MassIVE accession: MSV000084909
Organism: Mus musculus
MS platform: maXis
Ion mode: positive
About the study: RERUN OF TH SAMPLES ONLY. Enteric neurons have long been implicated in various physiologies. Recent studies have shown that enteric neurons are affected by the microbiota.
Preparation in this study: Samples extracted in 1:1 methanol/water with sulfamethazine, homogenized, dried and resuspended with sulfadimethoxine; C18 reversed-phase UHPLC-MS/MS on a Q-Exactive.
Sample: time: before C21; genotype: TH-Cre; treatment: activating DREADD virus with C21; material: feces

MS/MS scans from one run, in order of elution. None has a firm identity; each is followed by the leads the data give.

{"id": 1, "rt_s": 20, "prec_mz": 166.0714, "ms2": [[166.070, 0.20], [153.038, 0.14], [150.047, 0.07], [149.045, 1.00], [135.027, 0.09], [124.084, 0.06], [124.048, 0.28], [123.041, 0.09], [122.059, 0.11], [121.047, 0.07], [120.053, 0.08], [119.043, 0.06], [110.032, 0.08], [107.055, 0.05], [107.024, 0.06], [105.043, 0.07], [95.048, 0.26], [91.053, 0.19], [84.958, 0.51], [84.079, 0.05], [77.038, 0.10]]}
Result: Best ion formula, uncertain: C5H12NO5+. This ion alone may not settle the call. Much of the strong signal is not assigned to this ion.

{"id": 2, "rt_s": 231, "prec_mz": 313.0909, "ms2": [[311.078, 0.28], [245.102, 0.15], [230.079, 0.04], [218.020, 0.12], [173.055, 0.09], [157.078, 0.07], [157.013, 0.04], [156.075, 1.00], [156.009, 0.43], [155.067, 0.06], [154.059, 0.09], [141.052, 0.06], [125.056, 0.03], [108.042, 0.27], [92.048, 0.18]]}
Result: Formula candidates: C13H12F3N4O2+ (score 0.12, explains 81%).

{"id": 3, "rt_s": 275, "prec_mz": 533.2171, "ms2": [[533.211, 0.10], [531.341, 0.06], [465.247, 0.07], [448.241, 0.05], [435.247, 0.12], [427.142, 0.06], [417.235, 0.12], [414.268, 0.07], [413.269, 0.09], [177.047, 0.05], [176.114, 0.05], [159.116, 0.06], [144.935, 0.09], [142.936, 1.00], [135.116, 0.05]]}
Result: By mass alone: 159.116 C12H15+, 135.116 C10H15+.

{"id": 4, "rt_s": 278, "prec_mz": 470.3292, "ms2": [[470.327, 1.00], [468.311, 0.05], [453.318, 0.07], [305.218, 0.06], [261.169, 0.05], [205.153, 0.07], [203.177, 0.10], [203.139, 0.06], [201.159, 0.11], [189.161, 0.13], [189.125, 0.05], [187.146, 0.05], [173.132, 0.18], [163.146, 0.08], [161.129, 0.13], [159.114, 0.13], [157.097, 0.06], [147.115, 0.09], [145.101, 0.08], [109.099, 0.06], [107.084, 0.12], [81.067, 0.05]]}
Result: Unassigned.
